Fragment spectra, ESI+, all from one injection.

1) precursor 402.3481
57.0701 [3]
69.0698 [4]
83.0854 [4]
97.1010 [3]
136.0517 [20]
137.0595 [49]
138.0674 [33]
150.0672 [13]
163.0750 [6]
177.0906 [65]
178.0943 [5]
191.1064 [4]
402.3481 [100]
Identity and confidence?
Small ions: 137.0595 C8H9O2+, 83.0854 C6H11+, 69.0698 C5H9+. Retention time: 10.1 min.

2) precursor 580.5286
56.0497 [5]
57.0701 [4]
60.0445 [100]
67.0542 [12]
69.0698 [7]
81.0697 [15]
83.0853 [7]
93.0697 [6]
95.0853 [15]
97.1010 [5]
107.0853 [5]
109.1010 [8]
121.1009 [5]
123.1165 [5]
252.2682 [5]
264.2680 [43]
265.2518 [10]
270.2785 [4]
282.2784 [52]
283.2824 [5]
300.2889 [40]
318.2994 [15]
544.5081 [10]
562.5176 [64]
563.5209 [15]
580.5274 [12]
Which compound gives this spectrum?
Losses from the precursor: H2O to 562.5176. Tentatively the lipid Cer 36:2;O3 (C36H69NO4, [M+H]+). (p = 0.51). Retention time: 10.1 min.

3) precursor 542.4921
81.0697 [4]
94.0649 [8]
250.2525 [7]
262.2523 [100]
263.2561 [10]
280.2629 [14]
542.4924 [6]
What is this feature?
Tentatively the lipid Cer 36:4;O2 (C36H65NO3, [M+H-H2O]+). (p = 0.61). Retention time: 10.1 min.

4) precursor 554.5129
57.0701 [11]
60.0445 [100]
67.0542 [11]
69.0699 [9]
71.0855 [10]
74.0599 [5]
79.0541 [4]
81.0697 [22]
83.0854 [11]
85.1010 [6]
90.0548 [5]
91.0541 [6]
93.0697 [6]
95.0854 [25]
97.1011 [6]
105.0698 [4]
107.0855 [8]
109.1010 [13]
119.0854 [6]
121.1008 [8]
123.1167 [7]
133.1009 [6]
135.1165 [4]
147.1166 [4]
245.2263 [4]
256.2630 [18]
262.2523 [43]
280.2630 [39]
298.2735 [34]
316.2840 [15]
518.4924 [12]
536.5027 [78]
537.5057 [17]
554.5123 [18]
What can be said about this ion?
Losses from the precursor: H2O to 536.5027, 2 H2O to 518.4924. Tentatively the lipid Cer 34:1;O3 (C34H67NO4, [M+H]+). (p = 0.65). Retention time: 10.1 min.

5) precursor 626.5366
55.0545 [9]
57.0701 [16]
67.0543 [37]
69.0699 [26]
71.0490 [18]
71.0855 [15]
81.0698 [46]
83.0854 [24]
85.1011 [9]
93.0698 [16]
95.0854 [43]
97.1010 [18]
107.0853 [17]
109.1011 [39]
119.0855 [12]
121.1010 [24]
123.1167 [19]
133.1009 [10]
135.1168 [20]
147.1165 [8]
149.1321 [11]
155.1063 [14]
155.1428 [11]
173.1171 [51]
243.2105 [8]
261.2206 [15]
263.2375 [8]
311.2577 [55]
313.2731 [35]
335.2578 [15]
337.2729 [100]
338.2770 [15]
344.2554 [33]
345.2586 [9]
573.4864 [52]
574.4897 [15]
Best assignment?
Tentative composition C37H72NO6+. Retention time: 10.1 min.

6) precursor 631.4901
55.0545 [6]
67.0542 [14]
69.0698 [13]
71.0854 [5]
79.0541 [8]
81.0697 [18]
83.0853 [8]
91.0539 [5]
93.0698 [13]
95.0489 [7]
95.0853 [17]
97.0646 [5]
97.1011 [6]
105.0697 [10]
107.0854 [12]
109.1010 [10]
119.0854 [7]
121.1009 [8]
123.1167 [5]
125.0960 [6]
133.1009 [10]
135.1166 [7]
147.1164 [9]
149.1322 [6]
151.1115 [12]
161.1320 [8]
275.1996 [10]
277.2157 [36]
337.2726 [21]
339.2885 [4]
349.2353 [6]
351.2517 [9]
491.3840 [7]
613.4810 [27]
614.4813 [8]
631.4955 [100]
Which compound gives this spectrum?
Losses from the precursor: H2O to 613.4810. Tentative composition C39H67O6+. Retention time: 10.1 min.

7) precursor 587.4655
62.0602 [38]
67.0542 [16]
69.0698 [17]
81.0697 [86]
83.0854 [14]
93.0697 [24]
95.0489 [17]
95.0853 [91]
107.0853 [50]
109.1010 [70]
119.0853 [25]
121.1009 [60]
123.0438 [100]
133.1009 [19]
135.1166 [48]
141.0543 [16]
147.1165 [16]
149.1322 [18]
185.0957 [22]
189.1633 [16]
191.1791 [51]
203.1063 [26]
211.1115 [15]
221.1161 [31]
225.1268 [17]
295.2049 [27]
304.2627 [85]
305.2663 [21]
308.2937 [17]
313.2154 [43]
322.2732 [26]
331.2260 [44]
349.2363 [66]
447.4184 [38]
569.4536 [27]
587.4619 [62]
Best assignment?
Small ions: 123.0438 C7H7O2+, 109.1010 C8H13+, 107.0853 C8H11+, 95.0853 C7H11+, 81.0697 C6H9+. Retention time: 10.1 min.

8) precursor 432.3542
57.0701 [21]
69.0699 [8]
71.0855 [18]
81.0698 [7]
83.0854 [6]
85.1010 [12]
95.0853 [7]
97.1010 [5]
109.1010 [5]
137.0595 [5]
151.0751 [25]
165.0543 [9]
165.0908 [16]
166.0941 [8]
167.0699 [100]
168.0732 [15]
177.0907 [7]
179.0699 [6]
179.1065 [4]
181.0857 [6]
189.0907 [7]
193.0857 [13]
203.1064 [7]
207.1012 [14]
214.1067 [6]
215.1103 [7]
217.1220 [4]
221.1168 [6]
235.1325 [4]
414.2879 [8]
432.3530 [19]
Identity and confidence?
Tentative composition C28H47O3+. The selected precursor is its M+1 isotope peak. (p = 0.61). Retention time: 10.1 min.

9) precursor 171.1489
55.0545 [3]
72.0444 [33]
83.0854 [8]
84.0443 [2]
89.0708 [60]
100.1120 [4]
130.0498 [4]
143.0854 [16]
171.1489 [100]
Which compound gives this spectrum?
C9H19N2O+; most likely C9H18N2O as [M+H]+. No structure assigned. (p = 0.88). Retention time: 10.2 min.
Chance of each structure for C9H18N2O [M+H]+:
- 3-Cyclohexyl-1,1-dimethylurea, CN(C)C(=O)NC1CCCCC1 27%
- none of these 73%

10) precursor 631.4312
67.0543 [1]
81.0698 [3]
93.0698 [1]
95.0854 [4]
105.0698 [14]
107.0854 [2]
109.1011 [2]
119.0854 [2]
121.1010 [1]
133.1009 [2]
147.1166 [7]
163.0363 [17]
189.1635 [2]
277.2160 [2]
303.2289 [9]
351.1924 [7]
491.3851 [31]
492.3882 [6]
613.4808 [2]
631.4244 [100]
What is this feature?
Small ions: 147.1166 C11H15+, 109.1011 C8H13+, 105.0698 C8H9+, 95.0854 C7H11+, 81.0698 C6H9+. Retention time: 10.2 min.

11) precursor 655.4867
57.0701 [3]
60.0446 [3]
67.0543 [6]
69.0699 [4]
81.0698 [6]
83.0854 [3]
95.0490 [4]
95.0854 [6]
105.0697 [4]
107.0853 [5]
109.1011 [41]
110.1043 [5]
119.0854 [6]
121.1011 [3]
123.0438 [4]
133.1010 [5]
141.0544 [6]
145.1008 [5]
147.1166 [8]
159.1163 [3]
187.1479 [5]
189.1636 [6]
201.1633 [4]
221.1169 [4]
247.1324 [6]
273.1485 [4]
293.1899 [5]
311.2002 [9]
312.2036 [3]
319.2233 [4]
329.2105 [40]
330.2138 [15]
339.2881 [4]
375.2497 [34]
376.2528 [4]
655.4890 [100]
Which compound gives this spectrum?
Tentative composition C39H68NaO6+. (p = 0.59). Retention time: 10.2 min.

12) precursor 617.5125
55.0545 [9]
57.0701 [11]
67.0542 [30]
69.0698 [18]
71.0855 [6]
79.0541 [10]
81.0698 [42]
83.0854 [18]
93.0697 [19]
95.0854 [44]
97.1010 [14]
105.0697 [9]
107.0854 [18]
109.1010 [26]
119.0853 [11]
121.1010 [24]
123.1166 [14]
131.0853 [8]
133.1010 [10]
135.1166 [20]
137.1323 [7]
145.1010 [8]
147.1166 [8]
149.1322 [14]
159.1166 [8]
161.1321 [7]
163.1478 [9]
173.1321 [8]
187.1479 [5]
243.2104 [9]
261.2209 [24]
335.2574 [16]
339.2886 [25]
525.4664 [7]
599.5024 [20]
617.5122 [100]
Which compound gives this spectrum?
Losses from the precursor: H2O to 599.5024. Tentative composition C39H69O5+. (p = 0.70). Retention time: 10.2 min.

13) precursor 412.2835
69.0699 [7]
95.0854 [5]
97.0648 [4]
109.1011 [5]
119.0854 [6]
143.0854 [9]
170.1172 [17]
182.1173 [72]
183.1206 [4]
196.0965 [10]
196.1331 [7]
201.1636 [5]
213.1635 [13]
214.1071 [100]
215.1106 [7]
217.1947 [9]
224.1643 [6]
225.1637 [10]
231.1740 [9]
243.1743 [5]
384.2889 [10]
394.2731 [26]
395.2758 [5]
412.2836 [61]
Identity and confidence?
Losses from the precursor: H2O to 394.2731. The ion is C26H38NO3+. (p = 0.99). Retention time: 10.2 min.

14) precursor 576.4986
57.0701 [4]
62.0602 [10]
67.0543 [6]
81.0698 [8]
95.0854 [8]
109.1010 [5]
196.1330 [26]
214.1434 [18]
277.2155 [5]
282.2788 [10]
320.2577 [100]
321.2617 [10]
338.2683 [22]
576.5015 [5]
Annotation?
Small ions: 95.0854 C7H11+, 81.0698 C6H9+, 67.0543 C5H7+, 62.0602 C2H8NO+. Tentative formulas, best first: C36H66NO4+ 0.58. Retention time: 10.2 min.

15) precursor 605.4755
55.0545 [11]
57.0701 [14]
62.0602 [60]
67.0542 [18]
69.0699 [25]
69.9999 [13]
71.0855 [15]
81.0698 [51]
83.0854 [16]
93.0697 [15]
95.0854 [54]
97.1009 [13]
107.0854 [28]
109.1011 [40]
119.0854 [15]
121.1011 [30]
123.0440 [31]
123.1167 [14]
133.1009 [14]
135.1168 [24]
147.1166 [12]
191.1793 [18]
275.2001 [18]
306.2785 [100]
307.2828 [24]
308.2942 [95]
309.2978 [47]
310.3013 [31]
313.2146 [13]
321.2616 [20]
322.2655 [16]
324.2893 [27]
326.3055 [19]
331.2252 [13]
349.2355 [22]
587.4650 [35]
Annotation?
Losses from the precursor: H2O to 587.4650. C37H65O6+; most likely C37H64O6 as [M+H]+. No structure assigned. (p = 0.76). Retention time: 10.2 min.

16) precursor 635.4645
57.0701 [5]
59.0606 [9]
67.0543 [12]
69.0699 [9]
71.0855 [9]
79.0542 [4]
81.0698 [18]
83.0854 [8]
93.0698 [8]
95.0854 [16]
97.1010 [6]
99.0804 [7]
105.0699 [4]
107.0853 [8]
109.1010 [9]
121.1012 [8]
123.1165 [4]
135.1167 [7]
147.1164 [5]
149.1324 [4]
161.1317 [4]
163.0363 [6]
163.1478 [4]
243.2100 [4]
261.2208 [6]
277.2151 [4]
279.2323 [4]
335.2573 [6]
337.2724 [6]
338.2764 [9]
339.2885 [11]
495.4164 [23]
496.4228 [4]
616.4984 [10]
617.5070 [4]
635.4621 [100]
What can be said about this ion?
Small ions: 109.1010 C8H13+, 95.0854 C7H11+, 81.0698 C6H9+, 71.0855 C5H11+, 67.0543 C5H7+. Retention time: 10.2 min.

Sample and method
Organism or sample type: Alternaria
MS platform: Q Exactive
Material: fungal culture extract
Time: 3 weeks
Method: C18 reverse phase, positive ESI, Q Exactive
Extract: ethyl acetate
Data set: Chemical and Genetic Fungal Diversity
